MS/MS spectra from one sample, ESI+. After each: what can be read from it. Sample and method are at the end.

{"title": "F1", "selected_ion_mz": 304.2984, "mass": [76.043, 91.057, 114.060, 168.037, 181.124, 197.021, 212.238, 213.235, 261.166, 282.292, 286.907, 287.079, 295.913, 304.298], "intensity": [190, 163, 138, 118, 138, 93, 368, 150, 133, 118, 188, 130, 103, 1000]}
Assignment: Best ion formula, uncertain: C21H38N+. Much of the strong signal is not assigned to this ion. Retention time: 355 s.

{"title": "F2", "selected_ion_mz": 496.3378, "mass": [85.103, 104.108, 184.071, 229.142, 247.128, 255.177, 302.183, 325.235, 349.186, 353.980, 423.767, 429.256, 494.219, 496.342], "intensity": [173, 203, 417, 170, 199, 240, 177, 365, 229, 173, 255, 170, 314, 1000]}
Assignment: Composition C24H51NO7P+; not identified further. A better scan would help confirm this. Retention time: 365 s.

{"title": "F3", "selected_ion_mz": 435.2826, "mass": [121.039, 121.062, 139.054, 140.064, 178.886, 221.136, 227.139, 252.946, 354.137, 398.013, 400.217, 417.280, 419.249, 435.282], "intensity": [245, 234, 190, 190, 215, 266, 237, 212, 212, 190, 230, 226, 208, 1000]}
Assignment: Best ion formula, uncertain: C24H39N2O5+. A better scan would help confirm this. Much of the strong signal is not assigned to this ion. Retention time: 331 s.

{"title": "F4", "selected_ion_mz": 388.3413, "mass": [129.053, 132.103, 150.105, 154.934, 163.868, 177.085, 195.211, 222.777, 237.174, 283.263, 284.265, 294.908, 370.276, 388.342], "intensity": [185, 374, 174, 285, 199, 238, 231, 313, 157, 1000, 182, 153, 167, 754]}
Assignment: Best ion formula, uncertain: C22H46NO4+. A better scan would help confirm this. Retention time: 376 s.

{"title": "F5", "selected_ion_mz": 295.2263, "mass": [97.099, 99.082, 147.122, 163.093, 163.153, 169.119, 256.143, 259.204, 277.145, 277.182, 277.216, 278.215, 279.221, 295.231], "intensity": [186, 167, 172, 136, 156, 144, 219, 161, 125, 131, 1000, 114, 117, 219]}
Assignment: Best ion formula, uncertain: C18H31O3+. Retention time: 380 s.

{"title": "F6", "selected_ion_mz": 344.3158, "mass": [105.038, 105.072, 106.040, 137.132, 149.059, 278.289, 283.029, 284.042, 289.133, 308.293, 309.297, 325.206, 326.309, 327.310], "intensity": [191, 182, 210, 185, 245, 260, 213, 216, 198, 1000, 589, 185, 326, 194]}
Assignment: Best ion formula, uncertain: C20H42NO3+. Much of the strong signal is not assigned to this ion. Retention time: 334 s.

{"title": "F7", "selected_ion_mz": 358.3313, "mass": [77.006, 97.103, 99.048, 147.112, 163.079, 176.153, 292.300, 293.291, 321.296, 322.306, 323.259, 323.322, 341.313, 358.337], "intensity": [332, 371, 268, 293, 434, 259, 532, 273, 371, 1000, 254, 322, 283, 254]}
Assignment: Best ion formula, uncertain: C21H44NO3+. Much of the strong signal is not assigned to this ion. Retention time: 351 s.

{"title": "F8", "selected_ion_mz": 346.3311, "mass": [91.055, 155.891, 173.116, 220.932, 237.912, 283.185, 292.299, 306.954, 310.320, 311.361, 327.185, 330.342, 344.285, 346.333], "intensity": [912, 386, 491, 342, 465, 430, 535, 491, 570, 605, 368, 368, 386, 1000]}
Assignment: Best ion formula, uncertain: C20H44NO3+. A better scan would help confirm this. Much of the strong signal is not assigned to this ion. Retention time: 363 s.

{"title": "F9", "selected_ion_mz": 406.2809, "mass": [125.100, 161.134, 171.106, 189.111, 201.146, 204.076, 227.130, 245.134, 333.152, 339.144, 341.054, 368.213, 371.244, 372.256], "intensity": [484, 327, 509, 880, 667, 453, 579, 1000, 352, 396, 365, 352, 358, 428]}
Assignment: Composition C20H40NO7+; not identified further. A better scan would help confirm this. Much of the strong signal is not assigned to this ion. Retention time: 339 s.

{"title": "F10", "selected_ion_mz": 360.1806, "mass": [105.034, 163.076, 164.079], "intensity": [183, 1000, 105], "ann": ["C7H5O+", "C10H11O2+", ""]}
Assignment: [M+NH4]+ of C20H22O5; best candidate, uncertain: Di(propylene glycol) dibenzoate, CC(COCC(C)OC(=O)c1ccccc1)OC(=O)c1ccccc1. Retention time: 377 s.
Possible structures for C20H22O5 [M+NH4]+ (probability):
  Di(propylene glycol) dibenzoate, CC(COCC(C)OC(=O)c1ccccc1)OC(=O)c1ccccc1: 63%
  2-(2-benzoyloxypropoxy)propyl benzoate, CC(COC(=O)c1ccccc1)OCC(C)OC(=O)c1ccccc1: 14%
  2-(1-benzoyloxypropan-2-yloxy)propyl benzoate, CC(COC(=O)c1ccccc1)OC(C)COC(=O)c1ccccc1: 6%
  3-(3-benzoyloxypropoxy)propyl benzoate, O=C(OCCCOCCCOC(=O)c1ccccc1)c1ccccc1: 4%
  something else: 13%

{"title": "F11", "selected_ion_mz": 360.1802, "mass": [87.043, 105.034, 163.076, 164.078, 164.108, 339.686], "intensity": [45, 164, 1000, 111, 42, 47], "ann": ["C4H7O2+", "C7H5O+", "C10H11O2+", "", "C10H14NO+", ""]}
Assignment: Composition C20H26NO5+; not identified further. A better scan would help confirm this. Retention time: 369 s.

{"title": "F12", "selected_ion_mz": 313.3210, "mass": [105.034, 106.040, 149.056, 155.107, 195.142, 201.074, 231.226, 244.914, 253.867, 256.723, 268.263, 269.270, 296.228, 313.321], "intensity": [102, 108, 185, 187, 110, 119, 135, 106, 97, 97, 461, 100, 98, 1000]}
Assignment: Best ion formula, uncertain: C19H41N2O+. A better scan would help confirm this. Retention time: 331 s.

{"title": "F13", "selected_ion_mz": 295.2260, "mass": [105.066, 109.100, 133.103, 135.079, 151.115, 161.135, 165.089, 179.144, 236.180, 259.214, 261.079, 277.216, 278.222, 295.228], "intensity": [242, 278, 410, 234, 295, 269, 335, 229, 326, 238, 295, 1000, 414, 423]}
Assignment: Composition C18H31O3+; not identified further. Retention time: 379 s.

{"title": "F14", "selected_ion_mz": 425.3732, "mass": [322.311, 323.314, 409.256, 425.374], "intensity": [1000, 103, 44, 223], "ann": ["C21H40NO+", "", "", "precursor"]}
Assignment: C25H49N2O3+; most likely C25H48N2O3 as [M+H]+. No structure assigned. A better scan would help confirm this. Retention time: 371 s.
Possible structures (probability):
  CCCCCCCCC=CCCCCCCCC(=O)NCCC[N+](C)(C)CC(=O)[O-] as [M+H]+: 21%
  CCCCCCCCC=CCCCCCCCC(=O)NCCC[N+](C)(C)CC(=O)O as [M]+: 8%
  something else: 71%

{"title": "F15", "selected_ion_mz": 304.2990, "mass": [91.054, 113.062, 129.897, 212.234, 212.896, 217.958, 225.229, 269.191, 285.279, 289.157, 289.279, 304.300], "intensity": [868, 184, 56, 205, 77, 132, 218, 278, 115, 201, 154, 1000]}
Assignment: Best ion formula, uncertain: C21H38N+. Retention time: 356 s.

{"title": "F16", "selected_ion_mz": 314.3051, "mass": [95.083, 105.070, 109.096, 135.119, 149.063, 171.011, 255.031, 266.286, 278.278, 279.276, 280.275, 296.295, 297.295, 314.301], "intensity": [72, 74, 79, 72, 111, 71, 73, 289, 128, 116, 73, 1000, 369, 94], "ann": ["", "C8H9+", "", "", "", "", "", "C18H36N+ (loss of CH4O2)", "", "", "", "C19H38NO+ (loss of H2O)", "", ""]}
Assignment: C19H40NO2+; most likely C19H39NO2 as [M+H]+. No structure assigned. Retention time: 358 s.
Possible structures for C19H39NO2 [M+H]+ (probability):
  2-(methylamino)octadec-4-ene-1,3-diol, CCCCCCCCCCCCCC=CC(O)C(CO)NC: 15%
  something else: 85%

{"title": "F17", "selected_ion_mz": 423.3579, "mass": [320.295, 321.298, 335.212, 423.355], "intensity": [1000, 250, 41, 235], "ann": ["C21H38NO+", "", "", "precursor"]}
Assignment: C25H47N2O3+; most likely C25H46N2O3 as [M+H]+. No structure assigned. A better scan would help confirm this. Retention time: 348 s.
Possible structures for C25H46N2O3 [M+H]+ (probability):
  CCCCCC=CCC=CCCCCCCCC(=O)NCCC[N+](C)(C)CC(=O)[O-]: 41%
  something else: 59%

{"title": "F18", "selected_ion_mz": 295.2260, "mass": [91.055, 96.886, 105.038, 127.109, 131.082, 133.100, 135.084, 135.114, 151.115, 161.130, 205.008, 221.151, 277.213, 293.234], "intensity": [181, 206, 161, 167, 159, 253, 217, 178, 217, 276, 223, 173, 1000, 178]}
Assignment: C18H31O3+; most likely C18H30O3 as [M+H]+. No structure assigned. Much of the strong signal is not assigned to this ion. Retention time: 378 s.

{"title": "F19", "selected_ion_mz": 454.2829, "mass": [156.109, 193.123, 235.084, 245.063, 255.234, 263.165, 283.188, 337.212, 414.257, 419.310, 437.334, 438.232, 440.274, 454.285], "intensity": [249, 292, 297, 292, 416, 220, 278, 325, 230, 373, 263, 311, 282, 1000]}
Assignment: No confident formula. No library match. Retention time: 352 s.

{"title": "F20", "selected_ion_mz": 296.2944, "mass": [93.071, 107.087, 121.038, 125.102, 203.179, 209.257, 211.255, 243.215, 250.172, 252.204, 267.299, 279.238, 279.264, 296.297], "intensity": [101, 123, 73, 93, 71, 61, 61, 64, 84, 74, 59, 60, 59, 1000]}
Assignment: Best ion formula, uncertain: C19H38NO+. A better scan would help confirm this. Retention time: 358 s.

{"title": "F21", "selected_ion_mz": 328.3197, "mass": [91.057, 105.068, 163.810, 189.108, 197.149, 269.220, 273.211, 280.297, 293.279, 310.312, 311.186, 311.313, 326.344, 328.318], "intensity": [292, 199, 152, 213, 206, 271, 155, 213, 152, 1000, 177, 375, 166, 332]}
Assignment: Best ion formula, uncertain: C20H42NO2+. Much of the strong signal is not assigned to this ion. Retention time: 378 s.

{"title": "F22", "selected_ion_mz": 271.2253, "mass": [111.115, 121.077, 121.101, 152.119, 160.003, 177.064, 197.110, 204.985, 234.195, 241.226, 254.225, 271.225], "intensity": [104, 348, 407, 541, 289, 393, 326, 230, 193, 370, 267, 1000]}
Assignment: Best ion formula, uncertain: C16H31O3+. A better scan would help confirm this. Retention time: 372 s.

{"title": "F23", "selected_ion_mz": 163.0759, "mass": [105.034, 106.039, 106.045, 113.079, 163.076], "intensity": [825, 76, 107, 70, 1000], "ann": ["C7H5O+ (loss of C3H6O)", "", "", "", "precursor"]}
Assignment: C10H11O2+; most likely C10H10O2 as [M+H]+. No structure assigned. Retention time: 379 s.
Possible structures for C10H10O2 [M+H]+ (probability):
  Allyl benzoate, C=CCOC(=O)c1ccccc1: 25%
  Benzoylacetone, CC(=O)CC(=O)c1ccccc1: 11%
  1-(7-methoxycyclohepta-1,3,4,6-tetraen-1-yl)ethanone, COC1=CC=C=CC=C1C(C)=O: 11%
  something else: 53%

{"title": "F24", "selected_ion_mz": 360.1788, "mass": [105.033, 139.148, 163.075, 164.077, 218.155, 225.187, 227.061, 255.241, 269.246, 295.192, 314.202, 322.352, 358.305, 358.339], "intensity": [227, 126, 1000, 308, 101, 128, 119, 117, 132, 123, 117, 101, 108, 101], "ann": ["C7H5O+", "C10H19+", "C10H11O2+", "", "C14H20NO+", "", "", "", "", "", "", "", "", ""]}
Assignment: Best ion formula, uncertain: C20H26NO5+. A better scan would help confirm this. Retention time: 366 s.
Possible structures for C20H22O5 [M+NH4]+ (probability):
  Di(propylene glycol) dibenzoate, CC(COCC(C)OC(=O)c1ccccc1)OC(=O)c1ccccc1: 10%
  something else: 90%

{"title": "F25", "selected_ion_mz": 425.3737, "mass": [322.311, 323.313, 425.373], "intensity": [1000, 251, 262], "ann": ["C21H40NO+", "", "precursor"]}
Assignment: Tentatively CCCCCCCCC=CCCCCCCCC(=O)NCCC[N+](C)(C)CC(=O)[O-] or a related isomer (C25H48N2O3, [M+H]+). Retention time: 370 s.
Possible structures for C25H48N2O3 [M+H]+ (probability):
  CCCCCCCCC=CCCCCCCCC(=O)NCCC[N+](C)(C)CC(=O)[O-]: 69%
  something else: 31%

{"title": "F26", "selected_ion_mz": 343.1538, "mass": [88.120, 105.034, 106.045, 162.959, 163.075, 164.079, 165.084, 165.962, 175.123, 250.071, 280.871, 283.269, 297.305, 341.355], "intensity": [77, 141, 55, 56, 1000, 175, 45, 49, 54, 44, 52, 62, 49, 81], "ann": ["", "C7H5O+", "", "", "C10H11O2+", "", "", "", "", "", "", "", "", ""]}
Assignment: [M+H]+ of C20H22O5; probably Di(propylene glycol) dibenzoate, CC(COCC(C)OC(=O)c1ccccc1)OC(=O)c1ccccc1 or a near isomer. A better scan would help confirm this. Retention time: 375 s.
Possible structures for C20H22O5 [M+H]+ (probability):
  Di(propylene glycol) dibenzoate, CC(COCC(C)OC(=O)c1ccccc1)OC(=O)c1ccccc1: 47%
  2-(2-benzoyloxypropoxy)propyl benzoate, CC(COC(=O)c1ccccc1)OCC(C)OC(=O)c1ccccc1: 5%
  3-(3-benzoyloxypropoxy)propyl benzoate, O=C(OCCCOCCCOC(=O)c1ccccc1)c1ccccc1: 5%
  something else: 43%

{"title": "F27", "selected_ion_mz": 360.1807, "mass": [105.034, 163.076, 164.079], "intensity": [161, 1000, 151], "ann": ["C7H5O+", "C10H11O2+", ""]}
Assignment: [M+NH4]+ of C20H22O5; best candidate, uncertain: Di(propylene glycol) dibenzoate, CC(COCC(C)OC(=O)c1ccccc1)OC(=O)c1ccccc1. Class: Benzene and substituted derivatives. Retention time: 368 s.
Possible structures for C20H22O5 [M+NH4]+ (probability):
  Di(propylene glycol) dibenzoate, CC(COCC(C)OC(=O)c1ccccc1)OC(=O)c1ccccc1: 62%
  2-(2-benzoyloxypropoxy)propyl benzoate, CC(COC(=O)c1ccccc1)OCC(C)OC(=O)c1ccccc1: 14%
  2-(1-benzoyloxypropan-2-yloxy)propyl benzoate, CC(COC(=O)c1ccccc1)OC(C)COC(=O)c1ccccc1: 6%
  3-(3-benzoyloxypropoxy)propyl benzoate, O=C(OCCCOCCCOC(=O)c1ccccc1)c1ccccc1: 4%
  something else: 14%

{"title": "F28", "selected_ion_mz": 343.1539, "mass": [104.074, 105.033, 106.037, 145.060, 151.911, 163.075, 164.079, 222.096, 240.227, 284.357, 316.069, 327.196, 336.353, 341.347], "intensity": [56, 344, 83, 46, 53, 1000, 214, 56, 45, 66, 43, 41, 43, 63], "ann": ["", "C7H5O+", "", "", "", "C10H11O2+", "", "", "", "", "", "", "", ""]}
Assignment: Tentatively Di(propylene glycol) dibenzoate, CC(COCC(C)OC(=O)c1ccccc1)OC(=O)c1ccccc1 or a related isomer (C20H22O5, [M+H]+). A better scan would help confirm this. Retention time: 367 s.
Possible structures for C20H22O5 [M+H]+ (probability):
  Di(propylene glycol) dibenzoate, CC(COCC(C)OC(=O)c1ccccc1)OC(=O)c1ccccc1: 39%
  3-(3-benzoyloxypropoxy)propyl benzoate, O=C(OCCCOCCCOC(=O)c1ccccc1)c1ccccc1: 9%
  2-(2-benzoyloxypropoxy)propyl benzoate, CC(COC(=O)c1ccccc1)OCC(C)OC(=O)c1ccccc1: 7%
  something else: 45%

{"title": "F29", "selected_ion_mz": 343.1541, "mass": [86.869, 105.034, 106.035, 133.100, 151.118, 156.042, 161.129, 163.076, 163.167, 165.077, 240.230, 297.298, 315.227, 341.352], "intensity": [89, 275, 72, 84, 106, 107, 67, 1000, 74, 104, 76, 86, 99, 144], "ann": ["", "C7H5O+", "", "", "", "", "", "C10H11O2+", "", "C6H13O5+", "", "", "", ""]}
Assignment: [M+H]+ of C20H22O5; best candidate, uncertain: Di(propylene glycol) dibenzoate, CC(COCC(C)OC(=O)c1ccccc1)OC(=O)c1ccccc1. Retention time: 369 s.
Possible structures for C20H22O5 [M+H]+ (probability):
  Di(propylene glycol) dibenzoate, CC(COCC(C)OC(=O)c1ccccc1)OC(=O)c1ccccc1: 54%
  2-(2-benzoyloxypropoxy)propyl benzoate, CC(COC(=O)c1ccccc1)OCC(C)OC(=O)c1ccccc1: 8%
  3-(3-benzoyloxypropoxy)propyl benzoate, O=C(OCCCOCCCOC(=O)c1ccccc1)c1ccccc1: 6%
  something else: 32%

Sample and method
Species: Homo sapiens
Mass spectrometer: maXis
Run details: treatment: common beauty products applied; material: skin swab, Foot; method: C18 positive ESI, maXis Q-TOF; time: week 6.5; clinical group: healthy
Project: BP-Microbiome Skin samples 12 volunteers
